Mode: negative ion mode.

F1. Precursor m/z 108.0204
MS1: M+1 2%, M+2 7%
strong (>30%): 90.010 [C4N3- loss of H2O]
medium (5-30%): 108.021 [precursor] 74.887 68.001 [C2N2O-•] 59.911
-> C4H2N3O-; most likely C4H3N3O as [M-H]-. No structure assigned. Estimated probability 0.79. tR 29.3 min. Energy setting: 37.

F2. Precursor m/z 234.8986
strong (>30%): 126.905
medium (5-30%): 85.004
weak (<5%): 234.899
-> Reads as inorganic or metal-containing ion. Estimated probability 0.65. tR 29.5 min. Energy setting: 37.

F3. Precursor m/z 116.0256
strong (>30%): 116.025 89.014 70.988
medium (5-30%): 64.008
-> C6H2N3-; most likely C6H3N3 as [M-H]-. No structure assigned. Estimated probability 0.87. The spectrum may be mixed. tR 29.5 min. Energy setting: 37.

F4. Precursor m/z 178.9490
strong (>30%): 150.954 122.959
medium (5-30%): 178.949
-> Reads as inorganic or metal-containing ion. Estimated probability 0.65. tR 29.4 min. Energy setting: 37.

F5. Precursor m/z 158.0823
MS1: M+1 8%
strong (>30%): 72.046 [C3H6NO- loss of C4H6O2]
medium (5-30%): 158.084 [precursor] 136.107 114.092 [C6H12NO- loss of CO2] 99.113
-> C7H12NO3-; most likely C7H13NO3 as [M-H]-. No structure assigned. Estimated probability 0.87. tR 29.4 min. Energy setting: 37.
Candidates for C7H13NO3 [M-H]-, with the chance of each: 11% 4-oxo-4-(propylamino)butanoic acid, CCCNC(=O)CCC(=O)O; 4% 3-[methyl(propan-2-yl)amino]-3-oxopropanoic acid, CC(C)N(C)C(=O)CC(=O)O; 85% none of these

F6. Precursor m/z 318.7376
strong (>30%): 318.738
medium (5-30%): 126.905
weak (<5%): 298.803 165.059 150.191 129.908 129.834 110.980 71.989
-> Reads as inorganic or metal-containing ion. Estimated probability 0.65. tR 29.8 min. Energy setting: 37.

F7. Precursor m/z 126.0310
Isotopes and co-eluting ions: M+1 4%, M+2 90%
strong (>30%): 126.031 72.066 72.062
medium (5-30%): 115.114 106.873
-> Best ion formula, uncertain: C4H4N3O2-. Some main peaks are unassigned, so the spectrum may be mixed. tR 29.6 min. Energy setting: 37.

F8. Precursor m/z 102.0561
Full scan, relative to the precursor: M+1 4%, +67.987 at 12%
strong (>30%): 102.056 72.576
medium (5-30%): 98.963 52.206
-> Composition C4H8NO2-; not identified further. Possibly formed in the source. tR 29.5 min. Energy setting: 37.

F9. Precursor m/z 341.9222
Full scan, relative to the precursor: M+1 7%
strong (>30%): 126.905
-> Reads as inorganic or metal-containing ion. Estimated probability 0.65. tR 29.5 min. Energy setting: 37.

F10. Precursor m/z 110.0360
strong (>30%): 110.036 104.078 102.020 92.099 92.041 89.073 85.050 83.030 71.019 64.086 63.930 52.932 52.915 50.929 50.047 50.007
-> Best ion formula, uncertain: C4H4N3O-. Some main peaks are unassigned, so the spectrum may be mixed. tR 29.5 min. Energy setting: 37.

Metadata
Species: Mus musculus
Mass spectrometer: Thermo Q Exactive Plus Orbitrap
Material: primary hepatocytes
Treatment: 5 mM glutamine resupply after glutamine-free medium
Genotype: GLS2 knockout
Time: 60 min after glutamine
This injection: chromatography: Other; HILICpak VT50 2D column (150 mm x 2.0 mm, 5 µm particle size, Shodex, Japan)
Project: GLS2KO vs WT mouse hepatocytes
